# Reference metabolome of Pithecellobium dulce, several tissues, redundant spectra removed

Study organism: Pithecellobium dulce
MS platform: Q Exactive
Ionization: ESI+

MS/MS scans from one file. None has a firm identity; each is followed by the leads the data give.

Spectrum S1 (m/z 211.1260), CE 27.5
strong (>30%): 70.0658 [C4H8N+] 109.0763 [C6H9N2+] 211.1263 [C11H19N2S+ (precursor)]
medium (5-30%): 55.0550 [C4H7+] 56.9656 67.0549 [C5H7+] 79.0548 [C6H7+] 81.0704 [C6H9+] 82.0658 [C5H8N+] 88.0221 [C3H6NS+] 91.0546 [C7H7+] 95.0860 [C7H11+] 108.0810 [C7H10N+] 166.0862 184.0967
weak (<5%): 69.0706 [C5H9+] 81.0342 97.9917 105.0700 [C8H9+] 109.1008 [C8H13+] 116.0024 140.0704
-> Tentative composition C11H19N2S+. Confidence 0.63.

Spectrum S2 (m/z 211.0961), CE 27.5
strong (>30%): 149.0596 [C9H9O2+ (C2H6O2 lost)] 167.0701 [C9H11O3+ (C2H4O lost)] 181.0857 [C10H13O3+ (CH2O lost)]
medium (5-30%): 91.0547 [C7H7+] 93.0703 [C7H9+] 103.0545 [C8H7+] 121.0648 [C8H9O+ (C3H6O3 lost)] 123.0442 [C7H7O2+ (C4H8O2 lost)] 166.0625 211.0960 [C11H15O4+ (precursor)]
weak (<5%): 78.0469 79.0549 95.0496 [C6H7O+] 105.0701 106.0415 124.0521 133.0647 137.0594 151.0388 161.0596 [C10H9O2+ (CH6O2 lost)] 180.0780 184.0965
-> Tentative composition C11H15O4+. This spectrum alone may not be enough to confirm it. Confidence 0.81.

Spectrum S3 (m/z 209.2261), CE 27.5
strong (>30%): 55.0550 [C4H7+] 69.0706 [C5H9+] 83.0860 [C6H11+] 97.1015 [C7H13+]
medium (5-30%): 57.0707 [C4H9+] 71.0862 [C5H11+] 79.0547 81.0453 81.0704 [C6H9+] 85.1016 [C6H13+] 95.0495 95.0858 [C7H11+] 107.0858 109.0649 111.1168 [C8H15+ (C7H14 lost)] 123.0666 125.1326 [C9H17+ (C6H12 lost)]
weak (<5%): 55.0186 67.0549 84.0813 91.0548 149.0828
-> A weak lead: FOH 15:1, C15H30O, [M+H-H2O]+. Confidence 0.50.

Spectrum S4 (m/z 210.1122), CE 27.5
strong (>30%): 164.1068 [C10H14NO+ (CH2O2 lost)]
medium (5-30%): 103.0544 [C8H7+] 105.0701 [C8H9+] 119.0731 120.0810 [C8H10N+ (C3H6O3 lost)] 146.0962 [C10H12N+ (CH2O2 + H2O lost)] 210.1121 [C11H16NO3+ (precursor)]
weak (<5%): 79.0548 88.0220 91.0546 [C7H7+] 107.0495 117.0699 118.0654 121.0649 129.0699 [C10H9+ (CH7NO3 lost)]
-> [M+H]+ of C11H15NO3; best candidate, uncertain: 2-(2-hydroxyethylamino)-3-phenylpropanoic acid, O=C(O)C(Cc1ccccc1)NCCO. Class: Carboxylic acids and derivatives. Confidence 0.66.
Structure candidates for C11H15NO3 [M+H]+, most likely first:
2-(2-hydroxyethylamino)-3-phenylpropanoic acid, O=C(O)C(Cc1ccccc1)NCCO 0.66
something else 0.34

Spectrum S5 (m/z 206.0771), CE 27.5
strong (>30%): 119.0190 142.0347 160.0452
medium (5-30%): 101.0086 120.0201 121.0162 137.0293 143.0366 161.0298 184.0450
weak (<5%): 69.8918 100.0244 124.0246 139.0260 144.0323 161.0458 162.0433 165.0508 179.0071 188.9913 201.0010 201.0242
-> Reads as magnesium adduct ion (MgC8H12N3O2+). Confidence 0.63.

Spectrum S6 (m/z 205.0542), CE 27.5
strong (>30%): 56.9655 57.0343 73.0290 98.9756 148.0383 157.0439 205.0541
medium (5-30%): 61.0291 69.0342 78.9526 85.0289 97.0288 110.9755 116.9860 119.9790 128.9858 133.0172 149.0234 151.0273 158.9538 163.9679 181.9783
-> By mass alone: 97.0288 C5H5O2+, 85.0289 C4H5O2+, 73.0290 C3H5O2+.

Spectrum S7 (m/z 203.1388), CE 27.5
strong (>30%): 86.0969 [C5H12N+]
medium (5-30%): 70.0658 [C4H8N+] 130.0650 157.0759
weak (<5%): 60.0452 71.0610 88.0873 97.0287 116.0706 [C5H10NO2+ (C4H9NO lost)] 119.0190 158.1285 161.0294
-> Tentative composition C9H19N2O3+. This spectrum alone may not be enough to confirm it. Confidence 0.79.

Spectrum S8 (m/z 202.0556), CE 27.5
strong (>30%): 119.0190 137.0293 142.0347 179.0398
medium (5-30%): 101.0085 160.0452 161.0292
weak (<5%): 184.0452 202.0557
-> Precursor loses C2H2O to 160.0452, C2H4O2 to 142.0347.

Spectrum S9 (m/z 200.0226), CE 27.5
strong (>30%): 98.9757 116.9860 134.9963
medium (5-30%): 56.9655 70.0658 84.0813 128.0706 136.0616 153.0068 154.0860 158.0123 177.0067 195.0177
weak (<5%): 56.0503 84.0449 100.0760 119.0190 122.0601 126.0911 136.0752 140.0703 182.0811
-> Likely inorganic or metal-containing ion. Confidence 0.80.

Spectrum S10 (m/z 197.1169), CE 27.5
strong (>30%): 105.0337 [C7H5O+ (C4H12O2 lost)] 107.0857 [C8H11+ (C3H6O3 lost)] 133.1010 [C10H13+ (CH2O2 + H2O lost)] 135.1166 [C10H15+ (CH2O3 lost)] 150.9686 179.1064 [C11H15O2+ (H2O lost)] 197.1169 [C11H17O3+ (precursor)]
medium (5-30%): 70.9585 79.0548 [C6H7+] 84.0812 91.0547 [C7H7+] 93.0703 [C7H9+] 95.0495 [C6H7O+] 105.0701 [C8H9+ (C3H8O3 lost)] 109.0649 [C7H9O+ (C4H8O2 lost)] 111.9846 132.9580 137.0597 [C8H9O2+ (C3H8O lost)] 154.1588 155.9739 161.0958 [C11H13O+ (2 H2O lost)] 173.9846
-> [M+H]+ of C11H16O3; best candidate, uncertain: Loliolide, CC1(C)CC(O)CC2(C)OC(=O)C=C12. Confidence 0.70.
Structure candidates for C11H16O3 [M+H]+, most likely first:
Loliolide, CC1(C)CC(O)CC2(C)OC(=O)C=C12 0.70
CC1C2CC(C1CO)C1C(=O)OCC21 0.05
something else 0.25

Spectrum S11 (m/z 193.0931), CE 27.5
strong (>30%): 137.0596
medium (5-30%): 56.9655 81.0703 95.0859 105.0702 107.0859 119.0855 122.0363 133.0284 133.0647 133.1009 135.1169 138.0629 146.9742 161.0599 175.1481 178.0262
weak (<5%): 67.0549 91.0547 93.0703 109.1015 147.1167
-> By mass alone: 133.1009 C10H13+, 119.0855 C9H11+.

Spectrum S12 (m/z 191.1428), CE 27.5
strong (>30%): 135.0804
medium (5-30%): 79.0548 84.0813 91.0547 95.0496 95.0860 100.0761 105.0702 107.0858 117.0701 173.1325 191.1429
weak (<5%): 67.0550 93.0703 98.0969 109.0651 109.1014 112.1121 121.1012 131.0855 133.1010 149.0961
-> Precursor loses C4H8 to 135.0804. By mass alone: 173.1325 C13H17+, 135.0804 C9H11O+, 117.0701 C9H9+, 107.0858 C8H11+, 105.0702 C8H9+, 95.0860 C7H11+, 95.0496 C6H7O+, 91.0547 C7H7+, 79.0548 C6H7+.

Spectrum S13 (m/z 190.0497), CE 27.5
strong (>30%): 162.0548 [C9H8NO2+ (CO lost)] 190.0497 [C10H8NO3+ (precursor)]
weak (<5%): 84.0813 100.0761 116.0497 163.0582
-> [M+H]+ of C10H7NO3; best candidate, uncertain: Kynurenic acid, O=C(O)c1cc(=O)c2ccccc2[nH]1. Confidence 0.65.
Structure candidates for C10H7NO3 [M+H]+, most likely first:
Kynurenic acid, O=C(O)c1cc(=O)c2ccccc2[nH]1 0.65
8-hydroxy-2-quinolinecarboxylic acid, O=C(O)c1ccc2cccc(O)c2n1 0.05
something else 0.30

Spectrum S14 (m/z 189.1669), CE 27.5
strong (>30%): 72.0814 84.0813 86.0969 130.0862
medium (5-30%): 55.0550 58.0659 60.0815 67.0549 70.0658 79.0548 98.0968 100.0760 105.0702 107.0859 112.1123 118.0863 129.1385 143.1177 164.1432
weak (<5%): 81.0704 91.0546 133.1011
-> No annotation.

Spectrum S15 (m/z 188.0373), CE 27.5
strong (>30%): 188.0373 [C7H10NO3S+ (precursor)]
medium (5-30%): 72.0814 [C4H10N+] 84.0449 [C4H6NO+] 84.0813 [C5H10N+] 170.0269 [C7H8NO2S+ (H2O lost)]
weak (<5%): 55.0551 [C4H7+] 56.9656 60.0452 [C2H6NO+] 70.0658 [C4H8N+] 82.0657 [C5H8N+] 85.0112 [C4H5S+] 85.0289 [C4H5O2+] 86.0969 98.0968 100.0760 [C5H10NO+ (C2O2S lost)] 112.0216 [C5H6NS+ (C2H4O3 lost)] 128.0707 [C6H10NO2+ (COS lost)] 140.0161 [C6H6NOS+ (CH4O2 lost)] 142.0860 144.1017 158.0270 [C6H8NO2S+ (CH2O lost)] 171.1493
-> Tentative composition C7H10NO3S+. This spectrum alone may not be enough to confirm it. Confidence 0.84.
Structure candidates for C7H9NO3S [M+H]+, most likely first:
5-(2-hydroxyethyl)-4-methyl-1,3-thiazole-2-carboxylic acid, Cc1nc(C(=O)O)sc1CCO 0.13
something else 0.87

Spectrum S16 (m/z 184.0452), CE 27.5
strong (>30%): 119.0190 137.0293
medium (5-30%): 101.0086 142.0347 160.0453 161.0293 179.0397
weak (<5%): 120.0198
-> Reads as magnesium adduct ion (MgC6H10NO4+). Confidence 0.63.

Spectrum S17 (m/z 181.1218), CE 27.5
strong (>30%): 98.9756 111.0442 [C6H7O2+ (C5H10 lost)] 116.9860 125.0597 [C7H9O2+ (C4H8 lost)] 134.9964 181.1219 [C11H17O2+ (precursor)]
medium (5-30%): 55.0550 [C4H7+] 57.0707 [C4H9+] 67.0549 [C5H7+] 81.0704 [C6H9+] 83.0497 [C5H7O+ (C6H10O lost)] 93.0703 [C7H9+ (C4H8O2 lost)] 95.0859 [C7H11+ (C4H6O2 lost)] 97.0651 [C6H9O+ (C5H8O lost)] 105.0702 [C8H9+ (C3H8O2 lost)] 107.0857 [C8H11+ (C3H6O2 lost)] 135.0802 [C9H11O+ (C2H6O lost)] 135.1166 [C10H15+ (CH2O2 lost)] 145.1010 [C11H13+ (2 H2O lost)] 153.0070 158.0125 163.1116 [C11H15O+ (H2O lost)]
-> Ion C11H17O2+, likely [M+H]+ of C11H16O2; structure open. Confidence 0.74.
Structure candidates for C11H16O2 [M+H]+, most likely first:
Dihydroactinidiolide, CC1(C)CCCC2(C)OC(=O)C=C12 0.09
4-(4-methylpent-3-enyl)-2,3-dihydropyran-6-one, CC(C)=CCCC1=CC(=O)OCC1 0.07
3-hexyl-5-methylidenefuran-2-one, C=C1C=C(CCCCCC)C(=O)O1 0.05
something else 0.79

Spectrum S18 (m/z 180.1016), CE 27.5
strong (>30%): 134.0962 [C9H12N+ (CH2O2 lost)]
medium (5-30%): 98.9756 116.9860 119.0730 134.9963 135.0439 [C8H7O2+ (C2H7N lost)] 135.0676 163.0387 180.1018 [C10H14NO2+ (precursor)]
weak (<5%): 56.9656 79.0548 84.0813 89.0390 103.0544 105.0700 107.0493 [C7H7O+ (C3H7NO lost)] 117.0337 131.0489 135.0998 137.0596 145.0281 153.0067
-> [M+H]+ of C10H13NO2, probably N-Methylphenylalanine, CNC(Cc1ccccc1)C(=O)O. Confidence 0.71.
Structure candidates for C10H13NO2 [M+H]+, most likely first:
N-Methylphenylalanine, CNC(Cc1ccccc1)C(=O)O 0.71
something else 0.29

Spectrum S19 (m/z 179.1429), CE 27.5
strong (>30%): 123.0805 [C8H11O+ (C4H8 lost)] 137.0596
medium (5-30%): 81.0705 [C6H9+ (C6H10O lost)] 91.0547 [C7H7+ (C5H12O lost)] 95.0859 [C7H11+ (C5H8O lost)] 105.0701 [C8H9+ (C4H10O lost)] 109.0651 [C7H9O+ (C5H10 lost)] 119.0492 119.0858 [C9H11+ (C3H8O lost)] 121.1012 [C9H13+ (C3H6O lost)] 135.1167 [C10H15+ (C2H4O lost)] 137.1323 [C10H17+ (C2H2O lost)] 147.0439 164.0466 179.1425 [C12H19O+ (precursor)]
weak (<5%): 55.0187 57.0707 [C4H9+] 59.0499 [C3H7O+] 133.1010 [C10H13+ (C2H6O lost)] 137.0955 [C9H13O+ (C3H6 lost)] 151.0752 161.0599
-> Tentative composition C12H19O+. This spectrum alone may not be enough to confirm it. Confidence 0.82.

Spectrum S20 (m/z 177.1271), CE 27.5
strong (>30%): 81.0704 [C6H9+ (C6H8O lost)] 91.0547 [C7H7+ (C5H10O lost)] 93.0703 [C7H9+ (C5H8O lost)] 117.0336 133.1011 [C10H13+ (C2H4O lost)] 145.0282 159.1166 [C12H15+ (H2O lost)] 177.1271 [C12H17O+ (precursor)]
medium (5-30%): 67.0550 [C5H7+] 69.0705 [C5H9+] 79.0548 [C6H7+ (C6H10O lost)] 89.0390 [C7H5+ (C5H12O lost)] 95.0859 [C7H11+ (C5H6O lost)] 98.9844 105.0702 [C8H9+ (C4H8O lost)] 107.0857 [C8H11+ (C4H6O lost)] 117.0699 [C9H9+ (C3H8O lost)] 121.1012 [C9H13+ (C3H4O lost)] 131.0854 [C10H11+ (C2H6O lost)] 135.1167 [C10H15+ (C2H2O lost)] 149.0595 149.1324 [C11H17+ (CO lost)]
-> Composition C12H17O+; not identified further. Confidence 1.00.

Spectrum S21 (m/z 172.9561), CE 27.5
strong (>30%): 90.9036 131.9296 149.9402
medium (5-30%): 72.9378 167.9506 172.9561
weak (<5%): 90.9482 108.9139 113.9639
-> Likely inorganic or metal-containing ion. Confidence 0.80.

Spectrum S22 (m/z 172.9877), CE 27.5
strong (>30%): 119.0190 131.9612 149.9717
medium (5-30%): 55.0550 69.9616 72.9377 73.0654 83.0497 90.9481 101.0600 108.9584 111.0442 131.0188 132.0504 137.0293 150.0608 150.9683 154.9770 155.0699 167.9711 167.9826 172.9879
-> Reads as iron adduct ion (FeC3H7N3O2+). Confidence 0.94.
